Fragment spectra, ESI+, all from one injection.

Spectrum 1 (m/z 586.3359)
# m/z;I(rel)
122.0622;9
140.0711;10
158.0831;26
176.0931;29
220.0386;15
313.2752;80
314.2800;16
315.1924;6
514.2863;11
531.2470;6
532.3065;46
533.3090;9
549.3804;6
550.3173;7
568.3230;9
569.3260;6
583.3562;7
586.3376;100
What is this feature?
Mass differences fit H2O to 568.3230, 3 H2O to 532.3065. C26H53NO11P+; most likely C26H52NO11P as [M+H]+. No structure assigned. Class: Glycerophospholipids. Confidence 0.77. tR 7.4 min.

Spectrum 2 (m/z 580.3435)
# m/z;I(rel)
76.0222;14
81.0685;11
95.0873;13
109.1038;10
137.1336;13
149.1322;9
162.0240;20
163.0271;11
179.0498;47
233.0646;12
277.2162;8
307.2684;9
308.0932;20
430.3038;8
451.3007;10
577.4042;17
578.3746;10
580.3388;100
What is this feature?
Mass differences fit C5H7NO3 to 451.3007. Best ion formula, uncertain: C30H50N3O6S+. A better scan would help confirm this. Confidence 0.73. tR 7.4 min.
Candidates for C30H49N3O6S [M+H]+, with the chance of each: CC(C)=CCCC(C)=CCCC(C)=CCCC(C)=CCSCC(NC(=O)CCC(N)C(=O)O)C(=O)NCC(=O)O 24% | CC(C)=CCCC(C)=CCCC(C)=CCCC(C)=CCNC(CCC(=O)NC(CS)C(=O)NCC(=O)O)C(=O)O 5% | other 71%

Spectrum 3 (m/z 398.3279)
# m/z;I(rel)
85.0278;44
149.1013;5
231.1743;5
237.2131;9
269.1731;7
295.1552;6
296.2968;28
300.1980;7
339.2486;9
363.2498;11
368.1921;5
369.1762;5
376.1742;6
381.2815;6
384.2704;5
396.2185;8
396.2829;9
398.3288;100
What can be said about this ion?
Best ion formula, uncertain: C23H44NO4+. tR 7.5 min.

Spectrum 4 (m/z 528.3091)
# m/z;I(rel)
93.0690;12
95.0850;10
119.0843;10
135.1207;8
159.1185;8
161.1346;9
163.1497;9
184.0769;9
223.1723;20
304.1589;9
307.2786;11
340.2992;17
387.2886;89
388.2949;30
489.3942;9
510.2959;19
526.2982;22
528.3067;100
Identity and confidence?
Mass differences fit C2H8NO4P to 387.2886. Best ion formula, uncertain: C27H47NO7P+. Class: Glycerophospholipids. Confidence 0.85. tR 7.5 min.

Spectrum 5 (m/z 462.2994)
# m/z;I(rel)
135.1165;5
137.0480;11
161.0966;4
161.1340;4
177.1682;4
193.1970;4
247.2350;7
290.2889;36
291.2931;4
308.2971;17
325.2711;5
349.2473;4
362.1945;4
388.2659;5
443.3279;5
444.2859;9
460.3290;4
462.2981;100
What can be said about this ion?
Best ion formula, uncertain: C23H45NO6P+. A better scan would help confirm this. tR 7.5 min.

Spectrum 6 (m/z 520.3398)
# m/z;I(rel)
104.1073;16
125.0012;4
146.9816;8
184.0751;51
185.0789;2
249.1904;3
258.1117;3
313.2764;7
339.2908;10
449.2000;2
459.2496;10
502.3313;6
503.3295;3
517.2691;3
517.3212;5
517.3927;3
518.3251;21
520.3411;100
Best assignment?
Mass differences fit H2O to 502.3313. Assigned ions: 502.3313 C26H49NO6P+, 339.2908 C21H39O3+, 313.2764 C19H37O3+, 125.0012 C2H6O4P+, 104.1073 C5H14NO+. Tentatively the lipid LPC 18:2 (C26H50NO7P, [M+H]+). Confidence 0.58. tR 7.5 min.

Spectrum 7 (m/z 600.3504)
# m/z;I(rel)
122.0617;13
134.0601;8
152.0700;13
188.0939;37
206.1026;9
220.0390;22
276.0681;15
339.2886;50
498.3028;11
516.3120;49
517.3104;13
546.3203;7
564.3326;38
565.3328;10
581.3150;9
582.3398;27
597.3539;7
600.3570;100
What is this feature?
Mass differences fit H2O to 582.3398, 2 H2O to 564.3326, 3 H2O to 546.3203. By mass alone: 122.0617 C7H8NO+. Ranked ion formulas (unconfirmed): C29H50N3O10+ (89% of fragment height). tR 7.5 min.

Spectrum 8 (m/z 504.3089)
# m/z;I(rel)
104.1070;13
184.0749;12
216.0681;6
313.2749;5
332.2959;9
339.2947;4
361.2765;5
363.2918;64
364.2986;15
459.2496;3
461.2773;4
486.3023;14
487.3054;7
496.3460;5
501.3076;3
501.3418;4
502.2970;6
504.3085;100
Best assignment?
Mass differences fit H2O to 486.3023, C2H8NO4P to 363.2918. Main product ions: 486.3023 C25H45NO6P+, 364.2986 C19H43NO3P+, 363.2918 C23H39O3+, 332.2959 C22H38NO+, 216.0681 C12H10NO3+, 104.1070 C5H14NO+. Best ion formula, uncertain: C25H47NO7P+. Confidence 0.79. tR 7.6 min.

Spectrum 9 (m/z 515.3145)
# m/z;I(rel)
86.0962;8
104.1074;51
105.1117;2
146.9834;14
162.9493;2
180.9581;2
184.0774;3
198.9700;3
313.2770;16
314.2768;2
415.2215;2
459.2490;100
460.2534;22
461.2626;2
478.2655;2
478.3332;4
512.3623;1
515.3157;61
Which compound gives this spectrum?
By mass alone: 104.1074 C5H14NO+, 86.0962 C5H12N+. tR 7.6 min.

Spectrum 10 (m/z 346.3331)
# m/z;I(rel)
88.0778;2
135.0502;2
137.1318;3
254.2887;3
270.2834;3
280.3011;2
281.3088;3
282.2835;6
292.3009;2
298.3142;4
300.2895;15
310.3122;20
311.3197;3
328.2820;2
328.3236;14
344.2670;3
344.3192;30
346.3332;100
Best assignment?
Mass differences fit H2O to 328.3236, 2 H2O to 310.3122, C2H6O to 300.2895. C20H44NO3+; most likely C20H43NO3 as [M+H]+. No structure assigned. Confidence 0.92. tR 7.6 min.

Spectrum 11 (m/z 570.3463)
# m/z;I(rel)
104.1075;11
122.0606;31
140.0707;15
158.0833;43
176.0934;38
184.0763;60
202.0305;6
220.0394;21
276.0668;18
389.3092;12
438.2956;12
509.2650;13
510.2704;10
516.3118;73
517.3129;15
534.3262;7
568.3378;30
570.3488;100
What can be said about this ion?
Mass differences fit 3 H2O to 516.3118. By mass alone: 104.1075 C5H14NO+. Ranked ion formulas (unconfirmed): C30H52NO7S+ (88% of fragment height); C26H52NO12+ (88% of fragment height). tR 7.6 min.

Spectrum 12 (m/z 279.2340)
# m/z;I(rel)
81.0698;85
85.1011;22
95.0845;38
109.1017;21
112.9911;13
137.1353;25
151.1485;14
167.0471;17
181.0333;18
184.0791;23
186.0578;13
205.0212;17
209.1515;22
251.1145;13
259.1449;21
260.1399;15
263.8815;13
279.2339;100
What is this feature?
Best ion formula, uncertain: C18H31O2+. Much of the strong signal is not assigned to this ion. tR 7.6 min.

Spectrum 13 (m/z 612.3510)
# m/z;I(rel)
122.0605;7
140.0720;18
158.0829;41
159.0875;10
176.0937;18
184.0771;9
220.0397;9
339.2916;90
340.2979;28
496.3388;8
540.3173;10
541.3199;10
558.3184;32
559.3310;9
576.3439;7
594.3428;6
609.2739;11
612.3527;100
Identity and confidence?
Mass differences fit 3 H2O to 558.3184. Best ion formula, uncertain: C28H55NO11P+. Confidence 0.71. tR 7.7 min.

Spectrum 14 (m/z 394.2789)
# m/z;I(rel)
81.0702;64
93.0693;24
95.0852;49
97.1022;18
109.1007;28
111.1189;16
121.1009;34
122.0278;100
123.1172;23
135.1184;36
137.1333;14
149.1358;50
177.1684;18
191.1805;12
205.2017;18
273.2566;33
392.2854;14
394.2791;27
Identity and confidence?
Tentatively S-geranylgeranyl-cysteine, CC(C)=CCCC(C)=CCCC(C)=CCCC(C)=CCSCC(N)C(=O)O (C23H39NO2S, [M+H]+). Class: Prenol lipids. Confidence 0.55. tR 7.7 min.
Candidates for C23H39NO2S [M+H]+, with the chance of each: S-geranylgeranyl-cysteine, CC(C)=CCCC(C)=CCCC(C)=CCCC(C)=CCSCC(N)C(=O)O 55% | CC(C)=CCCC(C)=CCC(C=C(C)CCC=C(C)C)SCC(N)C(=O)O 6% | CC(C)=CCCC(C)=CCCC(C)=CCCC(C)=CCNC(CS)C(=O)O 5% | CC(C)=CCCC(C)=CCCC(C)=CCCC(C)=CCOC(=O)C(N)CS 3% | other 31%

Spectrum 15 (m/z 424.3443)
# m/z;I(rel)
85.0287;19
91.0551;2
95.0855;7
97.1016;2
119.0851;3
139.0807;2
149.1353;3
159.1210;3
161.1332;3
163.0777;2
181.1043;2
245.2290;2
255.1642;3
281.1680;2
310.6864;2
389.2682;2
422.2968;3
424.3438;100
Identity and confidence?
Best ion formula, uncertain: C25H46NO4+. Class: Fatty Acyls. Confidence 0.57. tR 7.7 min.

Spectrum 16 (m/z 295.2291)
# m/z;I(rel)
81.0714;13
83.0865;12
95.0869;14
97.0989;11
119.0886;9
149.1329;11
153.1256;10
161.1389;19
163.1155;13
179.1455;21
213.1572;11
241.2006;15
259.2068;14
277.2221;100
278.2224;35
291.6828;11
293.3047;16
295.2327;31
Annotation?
Mass differences fit 2 H2O to 259.2068. Best ion formula, uncertain: C18H31O3+. tR 7.9 min.

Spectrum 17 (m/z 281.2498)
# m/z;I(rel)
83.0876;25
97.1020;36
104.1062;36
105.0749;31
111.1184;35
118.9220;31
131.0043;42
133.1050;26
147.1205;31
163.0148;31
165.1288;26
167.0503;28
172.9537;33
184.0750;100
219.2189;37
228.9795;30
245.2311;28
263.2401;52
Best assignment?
Mass differences fit H2O to 263.2401. By mass alone: 111.1184 C8H15+, 97.1020 C7H13+. tR 7.9 min.

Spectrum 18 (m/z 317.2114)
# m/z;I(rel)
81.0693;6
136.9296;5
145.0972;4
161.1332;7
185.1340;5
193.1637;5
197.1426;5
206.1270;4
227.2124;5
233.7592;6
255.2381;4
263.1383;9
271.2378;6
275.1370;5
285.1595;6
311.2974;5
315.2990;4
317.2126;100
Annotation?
Best ion formula, uncertain: C18H30NaO3+. Another ion of the same compound would help confirm this. tR 7.9 min.

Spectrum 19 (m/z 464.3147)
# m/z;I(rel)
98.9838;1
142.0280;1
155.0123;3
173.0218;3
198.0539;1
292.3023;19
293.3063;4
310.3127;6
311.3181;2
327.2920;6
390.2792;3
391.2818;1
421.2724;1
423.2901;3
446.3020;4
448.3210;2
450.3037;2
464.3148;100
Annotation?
Mass differences fit H2O to 446.3020. Fragments: 327.2920 C20H39O3+, 310.3127 C20H40NO+, 292.3023 C20H38N+. Tentatively the lipid LPE O-18:2 (C23H46NO6P, [M+H]+). Confidence 0.56. tR 8.0 min.

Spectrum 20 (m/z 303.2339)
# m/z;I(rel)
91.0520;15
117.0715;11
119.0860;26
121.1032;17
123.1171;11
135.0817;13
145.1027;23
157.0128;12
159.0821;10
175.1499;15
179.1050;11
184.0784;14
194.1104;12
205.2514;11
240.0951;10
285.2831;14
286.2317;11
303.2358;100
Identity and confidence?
Main product ions: 175.1499 C13H19+, 145.1027 C11H13+, 135.0817 C9H11O+, 119.0860 C9H11+. Best ion formula, uncertain: C20H31O2+. tR 8.0 min.

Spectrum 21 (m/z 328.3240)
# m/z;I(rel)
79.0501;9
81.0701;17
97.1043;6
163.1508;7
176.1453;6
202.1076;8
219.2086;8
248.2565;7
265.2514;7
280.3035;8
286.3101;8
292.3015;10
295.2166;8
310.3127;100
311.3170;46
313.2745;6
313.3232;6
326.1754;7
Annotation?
Mass differences fit H2O to 310.3127. Best ion formula, uncertain: C20H42NO2+. Confidence 0.55. tR 8.0 min.

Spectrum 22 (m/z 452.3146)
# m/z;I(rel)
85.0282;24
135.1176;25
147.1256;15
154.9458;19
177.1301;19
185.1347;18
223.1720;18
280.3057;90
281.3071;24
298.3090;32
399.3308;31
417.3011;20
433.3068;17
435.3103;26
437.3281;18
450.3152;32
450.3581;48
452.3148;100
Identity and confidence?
Best ion formula, uncertain: C22H47NO6P+. A better scan would help confirm this. tR 8.1 min.

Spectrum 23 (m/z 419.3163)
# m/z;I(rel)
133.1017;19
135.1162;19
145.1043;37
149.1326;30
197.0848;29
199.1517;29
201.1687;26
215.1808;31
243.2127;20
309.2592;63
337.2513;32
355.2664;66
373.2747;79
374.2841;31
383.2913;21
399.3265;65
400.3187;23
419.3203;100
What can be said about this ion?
Mass differences fit C2H6O to 373.2747. Assigned ions: 373.2747 C24H37O3+, 355.2664 C24H35O2+. Best ion formula, uncertain: C26H43O4+. Class: Steroids and steroid derivatives. Confidence 0.73. tR 8.1 min.
Candidates for C26H42O4 [M+H]+, with the chance of each: COC(=O)CCC(C)C1CCC2C3CCC4CC(O)CCC4(C)C3=CC(OC)C12C 14% | COC(=O)CCC(C)C1CCC2C3CC4(C=CCCC12C)CCC(O)CC4CC3O 6% | COC(=O)CCC(C)C1CCC2C1(C)CCC1C3(C)CCC(O)CC3CC3C(O)C312 5% | other 75%

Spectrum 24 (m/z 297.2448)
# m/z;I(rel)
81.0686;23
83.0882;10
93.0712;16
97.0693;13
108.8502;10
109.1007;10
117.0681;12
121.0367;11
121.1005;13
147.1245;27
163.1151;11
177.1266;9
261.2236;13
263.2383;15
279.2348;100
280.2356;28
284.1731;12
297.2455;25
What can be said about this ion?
Mass differences fit H2O to 279.2348, 2 H2O to 261.2236. Best ion formula, uncertain: C18H33O3+. tR 8.2 min.

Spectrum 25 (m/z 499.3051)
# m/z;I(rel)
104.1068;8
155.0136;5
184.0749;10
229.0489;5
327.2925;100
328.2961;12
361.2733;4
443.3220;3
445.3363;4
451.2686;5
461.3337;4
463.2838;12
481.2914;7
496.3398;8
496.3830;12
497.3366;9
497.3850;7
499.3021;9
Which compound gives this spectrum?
Mass differences fit 2 H2O to 463.2838. Peaks explained: 481.2914 C23H46O8P+, 463.2838 C23H44O7P+, 327.2925 C20H39O3+. Probably LPG 17:0, C23H47O9P, as [M+H]+. Confidence 0.74. tR 8.2 min.

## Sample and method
Organism or sample type: Mus musculus
Mass spectrometer: maXis
Antibiotics: none
Strain: C57Bl/6
Material: feces
Treatment: high-fat diet
Genotype: Cd8a knockout
Health: NASH, HCC, CD8KO
Extract: ethanol-water (9:1)
Time: 11 months
Method: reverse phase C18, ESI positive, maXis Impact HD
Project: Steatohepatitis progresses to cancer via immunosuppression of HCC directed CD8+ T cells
